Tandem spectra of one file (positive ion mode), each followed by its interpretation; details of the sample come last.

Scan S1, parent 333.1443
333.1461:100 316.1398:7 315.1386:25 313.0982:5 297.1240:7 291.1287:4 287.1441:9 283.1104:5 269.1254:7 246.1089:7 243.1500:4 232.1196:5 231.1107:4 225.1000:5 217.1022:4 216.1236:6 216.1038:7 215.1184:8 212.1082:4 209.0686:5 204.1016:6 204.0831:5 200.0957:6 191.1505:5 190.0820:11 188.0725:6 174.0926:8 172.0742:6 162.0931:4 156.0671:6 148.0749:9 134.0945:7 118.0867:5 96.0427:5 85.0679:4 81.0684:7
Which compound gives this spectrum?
Tentative composition C17H21N2O5+. This scan alone may not settle the call. Elutes at 268 s.

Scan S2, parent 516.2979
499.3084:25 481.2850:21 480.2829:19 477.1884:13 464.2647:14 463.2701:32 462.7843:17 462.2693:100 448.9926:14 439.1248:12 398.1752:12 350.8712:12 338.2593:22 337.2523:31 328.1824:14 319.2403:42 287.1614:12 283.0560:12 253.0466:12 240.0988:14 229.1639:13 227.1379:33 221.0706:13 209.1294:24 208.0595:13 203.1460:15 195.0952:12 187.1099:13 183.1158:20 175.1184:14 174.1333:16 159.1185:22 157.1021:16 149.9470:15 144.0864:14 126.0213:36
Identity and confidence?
Likely formula C26H45NO7S ([M+H]+, ion C26H46NO7S+). Elutes at 270 s.

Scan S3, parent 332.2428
332.2438:100[C17H34NO5+ (precursor)] 320.1318:2 299.1446:1 295.0790:2 290.1053:1 288.0919:1 287.1628:2 273.1681:4 269.1456:1 269.0576:2 265.0627:2 256.0972:2 255.1560:4 252.0728:2 244.1087:1 172.0694:1 171.0808:1 169.0715:1 162.1154:1 162.0678:2 157.1234:1 157.0674:2 153.1267:6[C10H17O+] 149.1308:2 149.0959:2 148.0670:2 146.0988:1 146.0500:1 145.0485:12 144.0996:2 139.0086:1 129.0821:1 127.0720:1 121.0126:2 99.0434:2 85.0284:48[C4H5O2+]
Which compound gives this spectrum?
Tentative composition C17H34NO5+. (p = 0.59). Elutes at 273 s.

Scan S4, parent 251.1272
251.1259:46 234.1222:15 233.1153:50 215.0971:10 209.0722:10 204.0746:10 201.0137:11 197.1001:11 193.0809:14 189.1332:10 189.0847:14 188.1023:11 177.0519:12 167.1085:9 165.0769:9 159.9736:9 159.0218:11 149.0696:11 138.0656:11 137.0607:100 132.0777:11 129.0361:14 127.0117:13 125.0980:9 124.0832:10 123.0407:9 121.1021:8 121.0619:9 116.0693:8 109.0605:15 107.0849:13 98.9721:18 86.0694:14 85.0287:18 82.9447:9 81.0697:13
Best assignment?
Tentative composition C14H19O4+. Elutes at 273 s.

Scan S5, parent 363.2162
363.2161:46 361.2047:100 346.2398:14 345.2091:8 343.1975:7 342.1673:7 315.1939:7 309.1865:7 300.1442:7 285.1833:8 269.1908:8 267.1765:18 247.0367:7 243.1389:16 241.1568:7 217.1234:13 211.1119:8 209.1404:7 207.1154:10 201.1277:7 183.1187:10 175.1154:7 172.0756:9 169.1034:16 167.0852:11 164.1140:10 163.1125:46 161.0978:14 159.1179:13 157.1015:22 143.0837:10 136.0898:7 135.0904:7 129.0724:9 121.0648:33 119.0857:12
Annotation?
The ion is C21H31O5+. Elutes at 274 s.

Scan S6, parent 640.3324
637.3824:6 630.2325:7 566.2110:5 560.7529:5 517.2504:5 477.1470:7 465.2993:43[C30H41O4+] 464.2995:100[C26H42NO6+] 446.2994:13 438.0361:6 430.2967:9[C26H40NO4+] 424.1608:5[C20H26NO9+] 413.2845:5[C30H37O+] 411.2723:9 389.2690:5[C24H37O4+] 389.1828:5 371.2615:11 353.2462:16 336.2346:6 331.0398:7 326.2527:6 326.1477:5 325.2484:17 315.9470:5 307.2408:10 305.2281:5 299.1458:5 298.1393:6 293.2235:6 251.0768:6[C9H15O8+] 235.1486:5[C18H19+] 212.0596:5 211.1485:6[C16H19+] 211.0999:5 201.1282:6[C14H17O+] 175.1457:9
Annotation?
Tentative composition C32H50NO12+. (p = 0.65). Elutes at 274 s.

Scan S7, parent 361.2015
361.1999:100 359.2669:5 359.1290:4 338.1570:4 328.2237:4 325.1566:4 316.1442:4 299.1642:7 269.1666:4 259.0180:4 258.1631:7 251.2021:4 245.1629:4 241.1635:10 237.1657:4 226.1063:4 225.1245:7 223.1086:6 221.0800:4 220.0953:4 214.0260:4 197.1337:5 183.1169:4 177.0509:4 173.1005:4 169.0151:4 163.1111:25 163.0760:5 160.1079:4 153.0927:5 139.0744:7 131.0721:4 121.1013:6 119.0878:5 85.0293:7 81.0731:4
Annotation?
The ion is C21H29O5+. Elutes at 275 s.

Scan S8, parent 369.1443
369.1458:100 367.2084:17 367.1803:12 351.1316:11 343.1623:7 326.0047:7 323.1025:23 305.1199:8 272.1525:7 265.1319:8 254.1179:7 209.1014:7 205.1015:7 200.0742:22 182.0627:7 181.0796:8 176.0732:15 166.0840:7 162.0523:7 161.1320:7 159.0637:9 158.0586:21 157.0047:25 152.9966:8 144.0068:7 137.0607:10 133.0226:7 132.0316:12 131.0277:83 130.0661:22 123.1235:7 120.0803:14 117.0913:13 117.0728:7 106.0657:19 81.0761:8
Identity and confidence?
Tentative composition C20H21N2O5+. Elutes at 275 s.

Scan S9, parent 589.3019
589.3018:5[C33H41N4O6+ (precursor)] 469.2595:5 468.2558:3 466.2275:3 357.2661:1 356.2629:2 355.2634:2 348.2072:1 345.1781:10[C14H25N4O6+] 344.1717:48 343.1649:100[C19H23N2O4+] 329.1466:2 326.1583:1 325.1496:1 301.1497:1 300.1543:1 286.1619:2 285.1595:9[C17H21N2O2+] 284.1461:3 283.1455:4 271.1439:2 270.1292:4 269.1272:3 265.1337:1 264.1027:1 225.1399:5 223.1231:1 212.1227:1 211.1228:10[C14H15N2+] 211.0899:2 210.1132:2 184.0760:2 180.1010:2 165.0751:1 164.0712:8[C9H10NO2+] 136.0733:3
What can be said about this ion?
Tentatively C=CC1=C(C)C(CC2=NC(=Cc3[nH]c(CC4NC(=O)C(C)=C4CC)c(C)c3CCC(=O)O)C(CCC(=O)O)=C2C)NC1=O or a related isomer (C33H40N4O6, [M+H]+). Likely class: Tetrapyrroles and derivatives. (p = 0.51). Elutes at 276 s.
Possible structures for C33H40N4O6 [M+H]+ (probability): 32% C=CC1=C(C)C(CC2=NC(=Cc3[nH]c(CC4NC(=O)C(C)=C4CC)c(C)c3CCC(=O)O)C(CCC(=O)O)=C2C)NC1=O; 68% something else

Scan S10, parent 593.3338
593.3323:75[C33H45N4O6+ (precursor)] 591.3188:57 590.3121:5 574.3083:2 471.2664:10 470.2642:34[C26H36N3O5+] 469.2560:10[C26H35N3O5+•] 468.2516:6 466.2372:7[C31H32NO3+] 346.1830:10 345.1779:41[C14H25N4O6+] 344.1709:71 343.1656:100[C19H23N2O4+] 342.9689:2 329.1512:2 327.3794:2 325.1548:3 303.1665:3 285.1579:16[C14H23NO5+•] 284.1480:2 272.1483:3 271.1401:3 270.1337:3 269.1258:6 263.1547:2 239.1587:4 225.1364:8 212.1293:6[C11H18NO3+] 211.1236:8[C14H15N2+] 184.0734:9 180.1014:5[C10H14NO2+] 178.0895:2 166.0858:6[C9H12NO2+] 164.0698:6 126.0899:3 117.0664:2
What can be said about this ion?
Likely formula C33H44N4O6 ([M+H]+, ion C33H45N4O6+). Likely class: Tetrapyrroles and derivatives. (p = 0.84). Elutes at 277 s.
Possible structures for C33H44N4O6 [M+H]+ (probability): 12% CCC1=C(C)C(=O)NC1CC1=NC(=Cc2[nH]c(CC3NC(=O)C(CC)C3C)c(C)c2CCC(=O)O)C(CCC(=O)O)=C1C (in silico); 4% CCC=C(C)C(Cc1[nH]c(C=C2N=C(CC3NC(=O)C(C)=C3CC)C(C)=C2CCC(=O)O)c(CCC(=O)O)c1C)NC=O; 84% something else

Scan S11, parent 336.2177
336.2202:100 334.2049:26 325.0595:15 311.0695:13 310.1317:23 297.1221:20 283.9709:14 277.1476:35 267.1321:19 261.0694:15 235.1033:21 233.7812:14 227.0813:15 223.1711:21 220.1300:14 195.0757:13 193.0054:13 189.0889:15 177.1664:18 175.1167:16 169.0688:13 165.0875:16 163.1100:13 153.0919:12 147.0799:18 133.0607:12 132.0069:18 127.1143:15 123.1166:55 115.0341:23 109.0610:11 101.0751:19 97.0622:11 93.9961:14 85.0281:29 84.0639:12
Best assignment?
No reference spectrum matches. Formula: undetermined. Small ions: 123.1166 C9H15+, 85.0281 C4H5O2+. Elutes at 283 s.

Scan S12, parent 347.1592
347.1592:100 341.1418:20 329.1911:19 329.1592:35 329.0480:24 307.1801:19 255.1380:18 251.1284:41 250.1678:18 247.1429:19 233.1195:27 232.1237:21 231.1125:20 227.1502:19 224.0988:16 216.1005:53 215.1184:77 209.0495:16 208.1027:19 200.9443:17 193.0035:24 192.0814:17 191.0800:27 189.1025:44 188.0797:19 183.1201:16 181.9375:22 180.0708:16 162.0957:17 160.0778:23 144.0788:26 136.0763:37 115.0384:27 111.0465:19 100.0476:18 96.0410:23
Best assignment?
Tentative composition C18H23N2O5+. This scan alone may not settle the call. Elutes at 284 s.

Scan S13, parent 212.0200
212.0202:100[C9H10NOS2+ (precursor)] 197.1660:1 195.0155:6 194.0083:28 193.9616:2 193.1272:4 171.0214:1 169.9749:1 168.9947:4 167.9932:55[C7H6NS2+ (C2H4O lost)] 167.1066:2 167.0232:1 166.0955:1 165.9777:8[C7H4NS2+ (C2H6O lost)] 165.0698:2 162.0053:1 155.0004:1 153.1243:1 151.0063:1 150.9363:1 147.1171:1 144.9587:2 143.9951:2 137.0602:3 137.0249:2 135.1171:4 135.0126:4 131.9295:3 126.0922:1 125.9871:2 125.0522:1 116.0296:2 113.0980:2 107.0442:1 105.0687:1 91.0570:2
What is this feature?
[M+H]+ of C9H9NOS2; best candidate, uncertain: 2-(1,3-benzothiazol-2-ylsulfanyl)ethanol, OCCSc1nc2ccccc2s1. Likely class: Benzothiazoles. This scan alone may not settle the call. (p = 0.68). Elutes at 285 s.
Possible structures for C9H9NOS2 [M+H]+ (probability): 68% 2-(1,3-benzothiazol-2-ylsulfanyl)ethanol, OCCSc1nc2ccccc2s1; 3% 1-(1,3-benzothiazol-2-ylsulfanyl)ethanol, CC(O)Sc1nc2ccccc2s1; 3% 2-(2,1-benzothiazol-3-ylsulfanyl)ethanol, OCCSc1snc2ccccc12; 26% something else

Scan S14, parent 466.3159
464.3225:6 464.2190:100 449.3118:7 432.3133:6 430.2941:10[C26H40NO4+ (2 H2O lost)] 417.0963:10 413.2833:11 412.2852:52[C26H38NO3+ (3 H2O lost)] 405.1956:7 345.1812:5 338.2561:15 337.2595:20[C17H37O6+] 320.1908:7 316.9383:6 308.0931:6 301.1200:8 299.1355:10 298.1257:7 297.1205:32[C14H19NO6+•] 297.0735:6 279.1218:6 242.1386:7[C12H20NO4+] 237.1641:5[C18H21+] 212.9527:5 209.1065:7 203.0941:6 199.1232:6 197.1320:13[C15H17+] 195.1137:6 159.1174:13[C12H15+] 159.0844:5 145.1024:7 131.0801:7 124.0822:7 121.0986:6 119.0871:8
Identity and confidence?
Tentative composition C26H44NO6+. Likely class: Steroids and steroid derivatives. (p = 0.61). Elutes at 286 s.

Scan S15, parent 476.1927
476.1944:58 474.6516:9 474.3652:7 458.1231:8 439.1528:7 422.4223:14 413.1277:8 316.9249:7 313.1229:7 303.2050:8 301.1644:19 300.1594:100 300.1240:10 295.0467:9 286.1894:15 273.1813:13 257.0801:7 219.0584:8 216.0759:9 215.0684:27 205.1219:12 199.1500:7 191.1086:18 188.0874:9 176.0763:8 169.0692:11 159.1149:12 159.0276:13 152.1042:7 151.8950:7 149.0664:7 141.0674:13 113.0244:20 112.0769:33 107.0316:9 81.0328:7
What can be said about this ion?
Tentative composition C24H30NO9+. This scan alone may not settle the call. Elutes at 287 s.

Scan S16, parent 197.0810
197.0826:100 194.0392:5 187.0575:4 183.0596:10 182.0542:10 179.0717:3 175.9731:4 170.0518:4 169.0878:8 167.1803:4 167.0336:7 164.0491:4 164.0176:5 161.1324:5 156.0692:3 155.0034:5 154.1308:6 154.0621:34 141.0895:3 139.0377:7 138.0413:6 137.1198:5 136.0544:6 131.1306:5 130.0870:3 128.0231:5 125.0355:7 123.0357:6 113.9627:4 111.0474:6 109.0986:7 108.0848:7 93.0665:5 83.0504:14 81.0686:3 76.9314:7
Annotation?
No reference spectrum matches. Formula: undetermined. Mass differences fit H2O to 179.0717. Elutes at 289 s.

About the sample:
Source: Homo sapiens
Mass spectrometer: maXis 4G
Preparation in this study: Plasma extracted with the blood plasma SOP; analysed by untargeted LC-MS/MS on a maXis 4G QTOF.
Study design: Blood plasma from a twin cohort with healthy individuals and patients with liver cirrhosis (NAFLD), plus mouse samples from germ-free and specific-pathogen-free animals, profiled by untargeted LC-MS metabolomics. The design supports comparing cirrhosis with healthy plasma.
Clinical group: healthy
Material: blood plasma
Data set: Nobel twin study blood plasma
Accession: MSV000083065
